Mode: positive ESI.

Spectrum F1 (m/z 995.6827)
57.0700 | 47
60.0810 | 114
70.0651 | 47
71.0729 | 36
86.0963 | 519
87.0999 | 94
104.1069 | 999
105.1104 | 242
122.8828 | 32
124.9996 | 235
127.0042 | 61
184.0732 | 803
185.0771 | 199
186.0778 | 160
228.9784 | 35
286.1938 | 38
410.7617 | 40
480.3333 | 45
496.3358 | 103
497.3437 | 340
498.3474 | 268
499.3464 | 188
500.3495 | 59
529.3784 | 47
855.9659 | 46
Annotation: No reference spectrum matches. No formula scored well. Low-mass fragments fit 104.1069 C5H14NO+, 86.0963 C5H12N+, 60.0810 C3H10N+. Observed at 458 s.

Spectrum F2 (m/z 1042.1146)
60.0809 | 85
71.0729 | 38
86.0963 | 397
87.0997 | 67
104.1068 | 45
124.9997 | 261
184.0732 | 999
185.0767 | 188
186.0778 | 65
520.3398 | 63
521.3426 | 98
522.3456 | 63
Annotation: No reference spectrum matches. No formula scored well. Low-mass fragments fit 86.0963 C5H12N+, 60.0809 C3H10N+. Observed at 434 s.

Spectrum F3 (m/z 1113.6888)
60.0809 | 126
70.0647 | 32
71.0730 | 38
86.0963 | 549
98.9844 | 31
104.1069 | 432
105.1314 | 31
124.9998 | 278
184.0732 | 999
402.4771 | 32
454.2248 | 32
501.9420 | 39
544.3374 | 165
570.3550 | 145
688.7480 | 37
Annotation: Tentatively the lipid LPC 20:3 or its isomer PC O-20:3 (C28H52NO7P, [2M+Na]+). Another ion of the same compound would help confirm this. Estimated probability 0.69. Observed at 443 s.
Peak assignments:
  60.0809 C3H10N+
  86.0963 C5H12N+
  104.1069 C5H14NO+

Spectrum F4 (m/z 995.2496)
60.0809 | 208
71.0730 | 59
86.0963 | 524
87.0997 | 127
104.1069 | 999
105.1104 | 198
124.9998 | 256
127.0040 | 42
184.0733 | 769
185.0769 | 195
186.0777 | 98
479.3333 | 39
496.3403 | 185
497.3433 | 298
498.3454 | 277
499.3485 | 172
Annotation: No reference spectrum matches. No formula scored well. Low-mass fragments fit 104.1069 C5H14NO+, 86.0963 C5H12N+, 60.0809 C3H10N+. Observed at 458 s.

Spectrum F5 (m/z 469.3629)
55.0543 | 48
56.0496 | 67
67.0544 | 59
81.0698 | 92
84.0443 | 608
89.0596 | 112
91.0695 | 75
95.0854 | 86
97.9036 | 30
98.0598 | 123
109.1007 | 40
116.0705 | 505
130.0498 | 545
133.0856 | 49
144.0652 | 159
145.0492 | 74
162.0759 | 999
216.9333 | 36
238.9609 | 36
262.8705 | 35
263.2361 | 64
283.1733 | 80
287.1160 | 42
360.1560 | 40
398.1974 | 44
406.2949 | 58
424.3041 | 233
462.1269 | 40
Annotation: Best ion formula, uncertain: C26H49N2O5+. Estimated probability 0.79. Observed at 495 s.
Peak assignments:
  55.0543 C4H7+
  56.0496 C3H6N+
  67.0544 C5H7+
  81.0698 C6H9+
  84.0443 C4H6NO+
  95.0854 C7H11+
  98.0598 C5H8NO+
  116.0705 C5H10NO2+
  130.0498 C5H8NO3+
  144.0652 C6H10NO3+
  145.0492 C6H9O4+
  162.0759 C6H12NO4+
  263.2361 C18H31O+
  406.2949 C24H40NO4+ (loss of C2H9NO)
  424.3041 C24H42NO5+ (loss of C2H7N)

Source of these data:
Organism or sample type: Mus musculus
MS platform: Q Exactive
Run details: extract: 70% methanol; genotype: wild type; material: liver
Dataset: BAAT knockout mouse metabolome
MassIVE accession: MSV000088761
